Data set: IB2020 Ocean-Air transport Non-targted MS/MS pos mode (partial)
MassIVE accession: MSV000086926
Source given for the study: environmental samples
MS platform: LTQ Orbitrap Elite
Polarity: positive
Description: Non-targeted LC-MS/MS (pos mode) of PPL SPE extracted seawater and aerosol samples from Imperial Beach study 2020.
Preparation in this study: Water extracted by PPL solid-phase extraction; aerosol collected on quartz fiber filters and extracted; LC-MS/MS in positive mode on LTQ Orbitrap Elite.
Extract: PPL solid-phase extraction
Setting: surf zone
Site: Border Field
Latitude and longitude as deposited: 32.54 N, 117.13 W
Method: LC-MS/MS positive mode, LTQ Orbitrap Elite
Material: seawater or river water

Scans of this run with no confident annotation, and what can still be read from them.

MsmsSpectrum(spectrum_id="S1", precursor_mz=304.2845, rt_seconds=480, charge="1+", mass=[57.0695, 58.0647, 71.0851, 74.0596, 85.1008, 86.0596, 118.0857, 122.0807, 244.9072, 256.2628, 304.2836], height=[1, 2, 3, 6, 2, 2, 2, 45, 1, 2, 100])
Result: Tentatively N,N-bis(2-hydroxyethyl)tridecan-1-amine oxide, CCCCCCCCCCCCC[N+]([O-])(CCO)CCO or a related isomer (C17H37NO3, [M+H]+).
Candidates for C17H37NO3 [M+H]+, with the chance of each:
N,N-bis(2-hydroxyethyl)tridecan-1-amine oxide, CCCCCCCCCCCCC[N+]([O-])(CCO)CCO (0.50)
CCCCCCCCCCCC(C)[N+]([O-])(CCO)CCO (in silico) (0.03)
not listed (0.47)
Peak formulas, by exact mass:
71.0851 = C5H11+
74.0596 = C3H8NO+
85.1008 = C6H13+
86.0596 = C4H8NO+
118.0857 = C5H12NO2+
122.0807 = C4H12NO3+
256.2628 = C16H34NO+ (CH4O2 lost)
304.2836 = precursor

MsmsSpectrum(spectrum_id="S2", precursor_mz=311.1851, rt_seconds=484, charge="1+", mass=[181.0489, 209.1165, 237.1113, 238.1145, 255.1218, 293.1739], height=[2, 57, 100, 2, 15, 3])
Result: C17H27O5+; most likely C17H26O5 as [M+H]+. No structure assigned.
Peak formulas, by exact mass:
209.1165 = C12H17O3+
237.1113 = C13H17O4+ (C4H10O lost)
255.1218 = C13H19O5+ (C4H8 lost)

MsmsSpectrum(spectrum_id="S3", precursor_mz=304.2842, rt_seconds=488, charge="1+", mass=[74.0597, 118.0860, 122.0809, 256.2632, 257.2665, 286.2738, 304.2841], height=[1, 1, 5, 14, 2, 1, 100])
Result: Tentatively N,N-bis(2-hydroxyethyl)tridecan-1-amine oxide, CCCCCCCCCCCCC[N+]([O-])(CCO)CCO or a related isomer (C17H37NO3, [M+H]+). Class: Organonitrogen compounds.
Candidates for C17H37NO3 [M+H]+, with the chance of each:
N,N-bis(2-hydroxyethyl)tridecan-1-amine oxide, CCCCCCCCCCCCC[N+]([O-])(CCO)CCO (0.69)
not listed (0.31)
Peak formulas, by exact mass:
74.0597 = C3H8NO+
118.0860 = C5H12NO2+
122.0809 = C4H12NO3+
256.2632 = C16H34NO+ (CH4O2 lost)
286.2738 = C17H36NO2+ (H2O lost)
304.2841 = precursor

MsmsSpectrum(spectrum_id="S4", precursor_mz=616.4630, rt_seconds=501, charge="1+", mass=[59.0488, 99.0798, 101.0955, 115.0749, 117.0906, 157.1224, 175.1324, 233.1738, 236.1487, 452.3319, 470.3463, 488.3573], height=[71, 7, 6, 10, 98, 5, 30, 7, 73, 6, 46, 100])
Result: The ion is C30H66NO11+. Class: Organooxygen compounds.
Peak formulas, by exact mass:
59.0488 = C3H7O+
99.0798 = C6H11O+
101.0955 = C6H13O+
115.0749 = C6H11O2+
117.0906 = C6H13O2+
157.1224 = C9H17O2+
175.1324 = C9H19O3+
233.1738 = C12H25O4+
236.1487 = C10H22NO5+

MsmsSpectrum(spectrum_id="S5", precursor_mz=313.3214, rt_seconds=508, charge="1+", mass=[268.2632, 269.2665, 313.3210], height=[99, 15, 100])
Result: Likely N-[3-(dimethylamino)propyl]tetradecanamide, CCCCCCCCCCCCCC(=O)NCCCN(C)C or a close isomer (C19H40N2O, [M+H]+). Class: Fatty Acyls.
Candidates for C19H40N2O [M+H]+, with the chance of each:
N-[3-(dimethylamino)propyl]tetradecanamide, CCCCCCCCCCCCCC(=O)NCCCN(C)C (0.81)
not listed (0.19)
Peak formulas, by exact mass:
268.2632 = C17H34NO+ (C2H7N lost)
313.3210 = precursor

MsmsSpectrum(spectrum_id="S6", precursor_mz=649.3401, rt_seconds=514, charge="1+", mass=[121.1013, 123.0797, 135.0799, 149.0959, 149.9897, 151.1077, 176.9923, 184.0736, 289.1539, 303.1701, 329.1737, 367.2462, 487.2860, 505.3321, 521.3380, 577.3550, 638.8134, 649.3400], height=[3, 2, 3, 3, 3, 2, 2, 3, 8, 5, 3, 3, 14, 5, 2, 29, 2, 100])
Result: Tentative composition C29H54NaO14+.
Peak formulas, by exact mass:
121.1013 = C9H13+
123.0797 = C8H11O+
135.0799 = C9H11O+
149.0959 = C10H13O+
329.1737 = C20H25O4+
367.2462 = C21H35O5+
487.2860 = C23H44NaO9+
505.3321 = C24H50NaO9+
649.3400 = precursor

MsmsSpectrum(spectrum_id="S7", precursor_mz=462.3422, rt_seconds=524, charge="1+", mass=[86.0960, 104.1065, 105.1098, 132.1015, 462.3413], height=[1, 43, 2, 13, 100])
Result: Tentatively LDGCC 14:0, CCCCCCCCCCCCCC(=O)OCC(O)COC(OCC[N+](C)(C)C)C(=O)[O-] or a related isomer (C24H47NO7, [M+H]+).
Candidates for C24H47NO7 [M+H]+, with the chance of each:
LDGCC 14:0, CCCCCCCCCCCCCC(=O)OCC(O)COC(OCC[N+](C)(C)C)C(=O)[O-] (0.63)
not listed (0.37)
Peak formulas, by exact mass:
104.1065 = C5H14NO+
132.1015 = C6H14NO2+
462.3413 = precursor

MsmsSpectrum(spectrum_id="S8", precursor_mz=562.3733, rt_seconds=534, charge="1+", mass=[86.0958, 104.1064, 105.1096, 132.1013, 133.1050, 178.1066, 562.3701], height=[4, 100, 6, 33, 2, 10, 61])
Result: Tentatively LDGCC 22:6, CCC=CCC=CCC=CCC=CCC=CCC=CCCC(=O)OCC(O)COC(OCC[N+](C)(C)C)C(=O)[O-] or a related isomer (C32H51NO7, [M+H]+).
Candidates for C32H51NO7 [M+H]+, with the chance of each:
LDGCC 22:6, CCC=CCC=CCC=CCC=CCC=CCC=CCCC(=O)OCC(O)COC(OCC[N+](C)(C)C)C(=O)[O-] (0.66)
CCC=CCC=CCC=CCC=CCC=CCC=CCCC(=O)OC(CO)COC(OCC[N+](C)(C)C)C(=O)[O-] (in silico) (0.03)
not listed (0.31)
Peak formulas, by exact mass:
104.1064 = C5H14NO+
132.1013 = C6H14NO2+
178.1066 = C7H16NO4+
562.3701 = precursor
